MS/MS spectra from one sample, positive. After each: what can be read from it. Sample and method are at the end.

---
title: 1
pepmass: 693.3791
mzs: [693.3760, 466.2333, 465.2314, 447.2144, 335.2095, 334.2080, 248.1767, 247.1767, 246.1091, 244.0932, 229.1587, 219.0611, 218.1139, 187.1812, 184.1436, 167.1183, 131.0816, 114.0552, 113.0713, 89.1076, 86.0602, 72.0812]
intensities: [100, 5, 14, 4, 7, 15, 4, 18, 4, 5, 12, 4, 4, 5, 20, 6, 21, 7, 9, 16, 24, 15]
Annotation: Best ion formula, uncertain: C28H53N8O12+. Confidence 0.74. Eluted at 101 s.
Peak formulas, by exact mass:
- 72.0812 C4H10N+
- 86.0602 C4H8NO+
- 89.1076 C4H13N2+
- 113.0713 C5H9N2O+
- 114.0552 C5H8NO2+
- 131.0816 C5H11N2O2+
- 167.1183 C9H15N2O+
- 187.1812 C10H23N2O+
- 229.1587 C16H21O+
- 247.1767 C10H23N4O3+
- 248.1767 C14H22N3O+
- 334.2080 C13H28N5O5+
- 447.2144 C12H31N8O10+
- 693.3760 C28H53N8O12+ (precursor)

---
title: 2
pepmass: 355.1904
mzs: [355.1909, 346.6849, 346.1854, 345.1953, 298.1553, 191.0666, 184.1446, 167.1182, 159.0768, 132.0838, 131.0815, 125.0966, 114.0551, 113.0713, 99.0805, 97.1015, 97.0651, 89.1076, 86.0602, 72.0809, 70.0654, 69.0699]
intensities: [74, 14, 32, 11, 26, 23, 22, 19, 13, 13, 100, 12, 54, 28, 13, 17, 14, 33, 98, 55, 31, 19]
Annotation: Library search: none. Formula: undetermined. By mass alone: 114.0551 C5H8NO2+, 113.0713 C5H9N2O+, 97.1015 C7H13+, 89.1076 C4H13N2+, 86.0602 C4H8NO+, 72.0809 C4H10N+, 70.0654 C4H8N+, 69.0699 C5H9+. Possible markers: 70.0654 (proline immonium). Eluted at 93 s.

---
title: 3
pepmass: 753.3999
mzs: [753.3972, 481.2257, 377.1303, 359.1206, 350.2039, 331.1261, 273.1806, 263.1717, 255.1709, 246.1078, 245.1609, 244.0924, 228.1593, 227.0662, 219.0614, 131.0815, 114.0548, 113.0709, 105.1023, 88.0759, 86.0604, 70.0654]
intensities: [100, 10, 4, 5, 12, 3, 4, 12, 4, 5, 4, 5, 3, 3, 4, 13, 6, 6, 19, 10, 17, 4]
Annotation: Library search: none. Formula: undetermined. By mass alone: 114.0548 C5H8NO2+, 113.0709 C5H9N2O+, 105.1023 C4H13N2O+, 88.0759 C4H10NO+, 86.0604 C4H8NO+, 70.0654 C4H8N+. Possible markers: 70.0654 (proline immonium). Eluted at 98 s.

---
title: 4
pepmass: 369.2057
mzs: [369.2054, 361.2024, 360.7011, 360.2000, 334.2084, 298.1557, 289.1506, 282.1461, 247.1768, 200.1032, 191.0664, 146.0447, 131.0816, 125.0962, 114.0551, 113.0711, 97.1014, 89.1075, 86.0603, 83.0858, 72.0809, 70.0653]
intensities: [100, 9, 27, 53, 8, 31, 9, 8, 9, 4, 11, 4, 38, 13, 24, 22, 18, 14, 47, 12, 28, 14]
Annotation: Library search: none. Formula: undetermined. By mass alone: 114.0551 C5H8NO2+, 113.0711 C5H9N2O+, 97.1014 C7H13+, 89.1075 C4H13N2+, 86.0603 C4H8NO+, 83.0858 C6H11+, 72.0809 C4H10N+, 70.0653 C4H8N+. Possible markers: 70.0653 (proline immonium). Eluted at 96 s.

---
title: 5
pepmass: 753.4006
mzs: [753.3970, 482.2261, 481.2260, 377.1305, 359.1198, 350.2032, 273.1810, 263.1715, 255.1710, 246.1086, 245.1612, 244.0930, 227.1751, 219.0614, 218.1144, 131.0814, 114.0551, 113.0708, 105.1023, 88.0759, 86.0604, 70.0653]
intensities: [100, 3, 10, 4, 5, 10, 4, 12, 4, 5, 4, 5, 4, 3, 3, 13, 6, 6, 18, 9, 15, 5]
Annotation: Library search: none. Formula: undetermined. By mass alone: 114.0551 C5H8NO2+, 113.0708 C5H9N2O+, 105.1023 C4H13N2O+, 88.0759 C4H10NO+, 86.0604 C4H8NO+, 70.0653 C4H8N+. Possible markers: 70.0653 (proline immonium). Eluted at 99 s.

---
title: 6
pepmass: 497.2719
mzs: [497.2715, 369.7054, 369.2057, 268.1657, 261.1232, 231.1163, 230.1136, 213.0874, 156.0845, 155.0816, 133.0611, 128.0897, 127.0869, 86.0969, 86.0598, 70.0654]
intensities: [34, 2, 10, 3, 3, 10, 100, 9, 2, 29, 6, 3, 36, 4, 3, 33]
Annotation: Tentatively CCC(C)C(NC(=O)C1CCCN1C(=O)CN)C(=O)N1CCCC1C(=O)NC(CC(N)=O)C(=O)O or a related isomer (C22H36N6O7, [M+H]+). Likely class: Polypeptides. Confidence 0.52. Eluted at 99 s.
Peak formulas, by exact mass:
- 70.0654 C4H8N+
- 86.0969 C5H12N+
- 127.0869 C6H11N2O+
- 133.0611 C4H9N2O3+
- 155.0816 C7H11N2O2+
- 230.1136 C9H16N3O4+
- 369.2057 C19H25N6O2+
- 497.2715 C22H37N6O7+ (precursor)
Structure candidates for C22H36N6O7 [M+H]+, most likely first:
- CCC(C)C(NC(=O)C1CCCN1C(=O)CN)C(=O)N1CCCC1C(=O)NC(CC(N)=O)C(=O)O (0.30)
- CC(C)CC(NC(=O)C1CCCN1C(=O)CN)C(=O)N1CCCC1C(=O)NC(CC(N)=O)C(=O)O (in silico) (0.10)
- not listed (0.60)

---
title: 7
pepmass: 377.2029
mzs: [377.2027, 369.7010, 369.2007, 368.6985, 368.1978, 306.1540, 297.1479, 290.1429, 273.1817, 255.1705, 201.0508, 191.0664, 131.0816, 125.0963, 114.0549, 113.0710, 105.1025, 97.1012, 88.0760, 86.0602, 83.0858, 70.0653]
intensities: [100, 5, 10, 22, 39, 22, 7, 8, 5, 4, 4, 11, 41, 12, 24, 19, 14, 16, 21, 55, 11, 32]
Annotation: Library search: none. Formula: undetermined. By mass alone: 114.0549 C5H8NO2+, 113.0710 C5H9N2O+, 105.1025 C4H13N2O+, 97.1012 C7H13+, 88.0760 C4H10NO+, 86.0602 C4H8NO+, 83.0858 C6H11+, 70.0653 C4H8N+. Possible markers: 70.0653 (proline immonium). Eluted at 96 s.

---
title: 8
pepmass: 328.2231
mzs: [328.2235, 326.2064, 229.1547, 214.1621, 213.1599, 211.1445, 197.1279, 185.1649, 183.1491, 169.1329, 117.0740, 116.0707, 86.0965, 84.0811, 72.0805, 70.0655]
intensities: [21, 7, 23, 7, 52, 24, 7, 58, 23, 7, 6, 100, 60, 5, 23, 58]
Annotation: Tentatively Leu-Val-Pro, CC(C)CC(N)C(=O)NC(C(=O)N1CCCC1C(=O)O)C(C)C or a related isomer (C16H29N3O4, [M+H]+). Likely class: Carboxylic acids and derivatives. Confidence 0.52. Eluted at 101 s.
Peak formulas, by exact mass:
- 70.0655 C4H8N+
- 72.0805 C4H10N+
- 84.0811 C5H10N+
- 86.0965 C5H12N+
- 116.0707 C5H10NO2+
- 169.1329 C9H17N2O+
- 183.1491 C10H19N2O+
- 185.1649 C10H21N2O+
- 197.1279 C10H17N2O2+
- 211.1445 C11H19N2O2+
- 213.1599 C11H21N2O2+
- 229.1547 C11H21N2O3+ loss of C5H9NO
- 328.2235 C16H30N3O4+ (precursor)
Structure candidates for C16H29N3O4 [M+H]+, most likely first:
- Ile-Val-Pro, CCC(C)C(N)C(=O)NC(C(=O)N1CCCC1C(=O)O)C(C)C (0.10)
- Val-Ile-Pro, CCC(C)C(NC(=O)C(N)C(C)C)C(=O)N1CCCC1C(=O)O (0.08)
- Leu-Val-Pro, CC(C)CC(N)C(=O)NC(C(=O)N1CCCC1C(=O)O)C(C)C (0.06)
- Val-Leu-Pro, CC(C)CC(NC(=O)C(N)C(C)C)C(=O)N1CCCC1C(=O)O (0.04)
- not listed (0.72)

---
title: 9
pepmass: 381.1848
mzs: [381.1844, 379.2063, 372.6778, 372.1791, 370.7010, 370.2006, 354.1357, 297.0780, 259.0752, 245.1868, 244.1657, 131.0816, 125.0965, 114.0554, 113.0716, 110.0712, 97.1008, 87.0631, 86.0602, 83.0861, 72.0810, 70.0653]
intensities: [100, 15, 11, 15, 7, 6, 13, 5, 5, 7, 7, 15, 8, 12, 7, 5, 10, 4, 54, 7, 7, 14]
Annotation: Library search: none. Formula: undetermined. By mass alone: 114.0554 C5H8NO2+, 113.0716 C5H9N2O+, 97.1008 C7H13+, 86.0602 C4H8NO+, 83.0861 C6H11+, 72.0810 C4H10N+, 70.0653 C4H8N+. Possible markers: 70.0653 (proline immonium). Eluted at 97 s.

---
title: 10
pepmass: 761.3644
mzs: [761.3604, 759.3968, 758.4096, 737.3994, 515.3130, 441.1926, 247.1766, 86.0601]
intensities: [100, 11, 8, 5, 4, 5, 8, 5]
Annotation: Best ion formula, uncertain: C29H54N8NaO14+. Another ion of the same compound would help confirm this. Eluted at 92 s.

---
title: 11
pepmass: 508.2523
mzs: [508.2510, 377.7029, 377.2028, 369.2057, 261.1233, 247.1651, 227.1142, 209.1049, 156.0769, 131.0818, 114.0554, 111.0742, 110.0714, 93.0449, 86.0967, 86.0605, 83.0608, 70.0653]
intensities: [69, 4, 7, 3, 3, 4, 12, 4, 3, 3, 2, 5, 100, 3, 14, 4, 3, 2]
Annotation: Ion C22H34N7O7+, likely [M+H]+ of C22H33N7O7; structure open. A better scan would help confirm this. Confidence 0.86. Eluted at 101 s.
Peak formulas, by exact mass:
- 86.0605 C4H8NO+
- 86.0967 C5H12N+
- 110.0714 C5H8N3+
- 377.2028 C15H29N4O7+
- 508.2510 C22H34N7O7+ (precursor)
Structure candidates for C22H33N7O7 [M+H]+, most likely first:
- CCC(C)C(NC(=O)CNC(=O)C1CCC(=O)N1)C(=O)NC(Cc1cnc[nH]1)C(=O)NC(C)C(=O)O (in silico) (0.17)
- not listed (0.83)

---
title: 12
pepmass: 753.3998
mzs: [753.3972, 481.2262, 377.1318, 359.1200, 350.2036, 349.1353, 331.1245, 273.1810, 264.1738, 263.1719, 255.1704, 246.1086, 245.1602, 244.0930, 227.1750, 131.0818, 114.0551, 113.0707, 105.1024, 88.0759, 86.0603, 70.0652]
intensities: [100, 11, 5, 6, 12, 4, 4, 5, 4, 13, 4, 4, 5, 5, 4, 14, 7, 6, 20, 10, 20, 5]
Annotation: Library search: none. Formula: undetermined. By mass alone: 114.0551 C5H8NO2+, 113.0707 C5H9N2O+, 105.1024 C4H13N2O+, 88.0759 C4H10NO+, 86.0603 C4H8NO+, 70.0652 C4H8N+. Possible markers: 70.0652 (proline immonium). Eluted at 97 s.

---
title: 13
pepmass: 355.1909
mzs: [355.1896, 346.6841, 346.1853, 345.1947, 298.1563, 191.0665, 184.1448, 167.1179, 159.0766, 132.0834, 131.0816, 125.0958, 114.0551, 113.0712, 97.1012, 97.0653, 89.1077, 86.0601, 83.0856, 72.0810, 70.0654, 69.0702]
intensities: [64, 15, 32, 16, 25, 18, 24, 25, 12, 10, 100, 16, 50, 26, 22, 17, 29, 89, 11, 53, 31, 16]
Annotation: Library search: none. Formula: undetermined. By mass alone: 114.0551 C5H8NO2+, 113.0712 C5H9N2O+, 97.1012 C7H13+, 89.1077 C4H13N2+, 86.0601 C4H8NO+, 83.0856 C6H11+, 72.0810 C4H10N+, 70.0654 C4H8N+, 69.0702 C5H9+. Possible markers: 70.0654 (proline immonium). Eluted at 97 s.

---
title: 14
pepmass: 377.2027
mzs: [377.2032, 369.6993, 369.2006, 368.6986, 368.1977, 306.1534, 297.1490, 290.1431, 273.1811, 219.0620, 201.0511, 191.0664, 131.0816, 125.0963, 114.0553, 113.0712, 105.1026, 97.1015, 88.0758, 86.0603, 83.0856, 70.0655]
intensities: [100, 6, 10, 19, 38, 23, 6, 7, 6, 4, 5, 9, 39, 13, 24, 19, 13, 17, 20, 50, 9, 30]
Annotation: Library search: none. Formula: undetermined. By mass alone: 114.0553 C5H8NO2+, 113.0712 C5H9N2O+, 105.1026 C4H13N2O+, 97.1015 C7H13+, 88.0758 C4H10NO+, 86.0603 C4H8NO+, 83.0856 C6H11+, 70.0655 C4H8N+. Possible markers: 70.0655 (proline immonium). Eluted at 95 s.

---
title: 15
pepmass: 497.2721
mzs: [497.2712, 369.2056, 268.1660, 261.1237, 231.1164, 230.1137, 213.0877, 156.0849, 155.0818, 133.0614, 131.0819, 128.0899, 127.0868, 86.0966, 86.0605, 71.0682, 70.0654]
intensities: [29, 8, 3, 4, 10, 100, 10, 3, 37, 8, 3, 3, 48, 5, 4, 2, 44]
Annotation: Tentatively CCC(C)C(NC(=O)C1CCCN1C(=O)CN)C(=O)N1CCCC1C(=O)NC(CC(N)=O)C(=O)O or a related isomer (C22H36N6O7, [M+H]+). Likely class: Polypeptides. Confidence 0.52. Eluted at 100 s.
Peak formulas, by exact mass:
- 70.0654 C4H8N+
- 86.0966 C5H12N+
- 127.0868 C6H11N2O+
- 133.0614 C4H9N2O3+
- 155.0818 C7H11N2O2+
- 230.1137 C9H16N3O4+
- 369.2056 C19H25N6O2+
- 497.2712 C22H37N6O7+ (precursor)
Structure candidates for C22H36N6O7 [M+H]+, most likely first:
- CCC(C)C(NC(=O)C1CCCN1C(=O)CN)C(=O)N1CCCC1C(=O)NC(CC(N)=O)C(=O)O (0.30)
- CC(C)CC(NC(=O)C1CCCN1C(=O)CN)C(=O)N1CCCC1C(=O)NC(CC(N)=O)C(=O)O (in silico) (0.10)
- not listed (0.60)

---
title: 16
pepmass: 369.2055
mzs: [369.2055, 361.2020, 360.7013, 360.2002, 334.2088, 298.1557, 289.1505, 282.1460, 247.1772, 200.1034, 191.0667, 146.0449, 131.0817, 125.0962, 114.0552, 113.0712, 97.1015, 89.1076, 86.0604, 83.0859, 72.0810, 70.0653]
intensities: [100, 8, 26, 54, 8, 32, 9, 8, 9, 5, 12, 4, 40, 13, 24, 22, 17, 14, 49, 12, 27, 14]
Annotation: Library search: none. Formula: undetermined. By mass alone: 114.0552 C5H8NO2+, 113.0712 C5H9N2O+, 97.1015 C7H13+, 89.1076 C4H13N2+, 86.0604 C4H8NO+, 83.0859 C6H11+, 72.0810 C4H10N+, 70.0653 C4H8N+. Possible markers: 70.0653 (proline immonium). Eluted at 95 s.

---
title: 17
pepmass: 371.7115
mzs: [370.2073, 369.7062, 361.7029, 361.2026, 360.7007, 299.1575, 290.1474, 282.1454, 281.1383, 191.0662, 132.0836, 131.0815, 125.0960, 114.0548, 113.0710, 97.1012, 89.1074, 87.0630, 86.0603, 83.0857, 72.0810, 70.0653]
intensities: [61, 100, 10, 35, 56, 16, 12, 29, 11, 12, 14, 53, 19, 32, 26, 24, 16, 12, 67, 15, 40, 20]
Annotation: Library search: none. Formula: undetermined. By mass alone: 114.0548 C5H8NO2+, 113.0710 C5H9N2O+, 97.1012 C7H13+, 89.1074 C4H13N2+, 86.0603 C4H8NO+, 83.0857 C6H11+, 72.0810 C4H10N+, 70.0653 C4H8N+. Possible markers: 70.0653 (proline immonium). Eluted at 92 s.

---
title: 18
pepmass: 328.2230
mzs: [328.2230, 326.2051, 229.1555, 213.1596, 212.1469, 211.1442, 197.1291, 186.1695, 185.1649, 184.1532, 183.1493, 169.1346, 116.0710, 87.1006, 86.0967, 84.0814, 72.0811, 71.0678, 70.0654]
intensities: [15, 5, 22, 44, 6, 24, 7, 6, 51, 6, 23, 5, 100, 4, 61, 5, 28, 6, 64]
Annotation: Tentatively Leu-Val-Pro, CC(C)CC(N)C(=O)NC(C(=O)N1CCCC1C(=O)O)C(C)C or a related isomer (C16H29N3O4, [M+H]+). Likely class: Carboxylic acids and derivatives. Confidence 0.52. Eluted at 100 s.
Peak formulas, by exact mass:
- 70.0654 C4H8N+
- 72.0811 C4H10N+
- 84.0814 C5H10N+
- 86.0967 C5H12N+
- 116.0710 C5H10NO2+
- 169.1346 C9H17N2O+
- 183.1493 C10H19N2O+
- 185.1649 C10H21N2O+
- 197.1291 C10H17N2O2+
- 211.1442 C11H19N2O2+
- 213.1596 C11H21N2O2+
- 229.1555 C11H21N2O3+ loss of C5H9NO
- 328.2230 C16H30N3O4+ (precursor)
Structure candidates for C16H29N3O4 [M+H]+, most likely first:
- Ile-Val-Pro, CCC(C)C(N)C(=O)NC(C(=O)N1CCCC1C(=O)O)C(C)C (0.10)
- Val-Ile-Pro, CCC(C)C(NC(=O)C(N)C(C)C)C(=O)N1CCCC1C(=O)O (0.08)
- Leu-Val-Pro, CC(C)CC(N)C(=O)NC(C(=O)N1CCCC1C(=O)O)C(C)C (0.06)
- Val-Leu-Pro, CC(C)CC(NC(=O)C(N)C(C)C)C(=O)N1CCCC1C(=O)O (0.04)
- not listed (0.72)

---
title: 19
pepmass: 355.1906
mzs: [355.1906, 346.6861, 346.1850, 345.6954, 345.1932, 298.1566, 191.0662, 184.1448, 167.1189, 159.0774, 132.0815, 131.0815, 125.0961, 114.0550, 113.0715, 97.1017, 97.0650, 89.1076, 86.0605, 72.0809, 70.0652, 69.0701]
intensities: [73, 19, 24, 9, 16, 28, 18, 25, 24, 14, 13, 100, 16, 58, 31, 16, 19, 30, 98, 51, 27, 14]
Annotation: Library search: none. Formula: undetermined. By mass alone: 167.1189 C9H15N2O+, 132.0815 C9H10N+, 114.0550 C5H8NO2+, 113.0715 C5H9N2O+, 97.1017 C7H13+, 89.1076 C4H13N2+, 86.0605 C4H8NO+, 72.0809 C4H10N+, 70.0652 C4H8N+, 69.0701 C5H9+. Possible markers: 70.0652 (proline immonium). Eluted at 95 s.

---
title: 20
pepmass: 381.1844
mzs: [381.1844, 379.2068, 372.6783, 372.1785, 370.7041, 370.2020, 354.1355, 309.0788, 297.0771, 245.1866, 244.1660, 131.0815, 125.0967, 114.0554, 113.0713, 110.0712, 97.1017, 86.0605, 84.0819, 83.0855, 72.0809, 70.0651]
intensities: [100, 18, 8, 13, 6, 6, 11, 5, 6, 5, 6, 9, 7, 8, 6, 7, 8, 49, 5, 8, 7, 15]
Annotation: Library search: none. Formula: undetermined. By mass alone: 114.0554 C5H8NO2+, 113.0713 C5H9N2O+, 97.1017 C7H13+, 86.0605 C4H8NO+, 84.0819 C5H10N+, 83.0855 C6H11+, 72.0809 C4H10N+, 70.0651 C4H8N+. Possible markers: 70.0651 (proline immonium). Eluted at 94 s.

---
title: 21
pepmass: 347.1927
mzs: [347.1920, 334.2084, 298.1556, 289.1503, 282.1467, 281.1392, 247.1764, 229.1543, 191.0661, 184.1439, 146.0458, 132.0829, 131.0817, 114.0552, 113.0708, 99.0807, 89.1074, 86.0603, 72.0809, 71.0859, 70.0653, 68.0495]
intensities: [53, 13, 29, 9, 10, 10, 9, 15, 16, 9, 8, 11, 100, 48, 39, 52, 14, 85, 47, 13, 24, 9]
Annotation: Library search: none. Formula: undetermined. By mass alone: 114.0552 C5H8NO2+, 113.0708 C5H9N2O+, 89.1074 C4H13N2+, 86.0603 C4H8NO+, 72.0809 C4H10N+, 71.0859 C5H11+, 70.0653 C4H8N+, 68.0495 C4H6N+. Possible markers: 70.0653 (proline immonium). Eluted at 98 s.

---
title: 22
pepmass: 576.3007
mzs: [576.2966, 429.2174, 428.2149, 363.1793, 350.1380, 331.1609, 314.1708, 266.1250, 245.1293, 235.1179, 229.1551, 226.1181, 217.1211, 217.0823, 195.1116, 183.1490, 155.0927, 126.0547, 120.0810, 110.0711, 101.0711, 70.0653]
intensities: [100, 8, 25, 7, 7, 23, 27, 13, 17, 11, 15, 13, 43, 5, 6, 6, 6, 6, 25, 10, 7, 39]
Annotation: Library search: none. Formula: undetermined. By mass alone: 120.0810 C8H10N+, 101.0711 C4H9N2O+, 70.0653 C4H8N+. Possible markers: 120.0810 (phenylalanine immonium), 70.0653 (proline immonium). Eluted at 98 s.

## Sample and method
Organism: Burkholderia cenocepacia
Mass spectrometer: impact II
Medium: M9 minimal medium
Genotype: wild type
Strain: K56-2
Extract: C18 SPE
Method: positive mode, impact II
Data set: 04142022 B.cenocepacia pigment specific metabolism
